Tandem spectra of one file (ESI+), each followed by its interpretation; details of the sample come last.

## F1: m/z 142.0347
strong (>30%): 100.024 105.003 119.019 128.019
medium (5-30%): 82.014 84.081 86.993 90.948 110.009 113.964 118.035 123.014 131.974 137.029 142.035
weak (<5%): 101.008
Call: Likely magnesium adduct ion: MgC4H8NO3+. tR 21 s.

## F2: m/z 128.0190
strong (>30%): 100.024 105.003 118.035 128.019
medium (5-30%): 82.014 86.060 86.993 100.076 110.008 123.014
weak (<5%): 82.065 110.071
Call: Likely magnesium adduct ion: MgC3H6NO3+. tR 21 s.

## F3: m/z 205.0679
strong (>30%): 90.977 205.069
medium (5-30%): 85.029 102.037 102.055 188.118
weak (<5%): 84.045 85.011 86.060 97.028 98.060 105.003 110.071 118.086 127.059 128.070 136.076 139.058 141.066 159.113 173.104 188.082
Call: Best ion formula, uncertain: C6H14NaO6+. The call may need more than this one scan. tR 22 s.

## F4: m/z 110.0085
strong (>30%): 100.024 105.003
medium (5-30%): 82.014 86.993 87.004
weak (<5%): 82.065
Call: Likely magnesium adduct ion: MgC3H4NO2+. tR 21 s.

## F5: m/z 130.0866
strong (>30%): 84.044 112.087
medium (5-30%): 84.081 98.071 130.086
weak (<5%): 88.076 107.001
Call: C6H12NO2+; most likely C6H11NO2 as [M+H]+. No structure assigned. tR 22 s.

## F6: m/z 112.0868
strong (>30%): 95.060 [C5H7N2+] 112.087 [precursor]
medium (5-30%): 83.060 [C4H7N2+] 84.044 96.044 102.022 107.001
weak (<5%): 88.990
Call: [M+H]+ of C5H9N3, probably Histamine, NCCc1c[nH]cn1. tR 20 s.
Possible structures for C5H9N3 [M+H]+ (probability): Histamine, NCCc1c[nH]cn1, p=0.81 | not listed, p=0.19

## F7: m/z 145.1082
strong (>30%): 86.060 [C4H8NO+]
medium (5-30%): 128.082 [C5H10N3O+] 145.108 [precursor]
Call: [M+H]+ of C5H12N4O, probably 4-guanidinobutanamide, NC(=O)CCCN=C(N)N. tR 18 s.
Possible structures for C5H12N4O [M+H]+ (probability): 4-guanidinobutanamide, NC(=O)CCCN=C(N)N, p=0.86 | 4-(hydrazinylmethylideneamino)butanamide, NN=CNCCCC(N)=O, p=0.04 | not listed, p=0.10

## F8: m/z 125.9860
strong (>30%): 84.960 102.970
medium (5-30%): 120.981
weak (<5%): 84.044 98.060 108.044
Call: Likely calcium adduct ion: CaC3H4NO2+. tR 22 s.

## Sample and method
Species: Homo sapiens
MS platform: Q Exactive
Extract: methanol-water (1:1)
Material: tooth powder
Method: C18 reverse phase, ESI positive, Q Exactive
Clinical group: no disease reported
Data set: phase2 1000 teeth
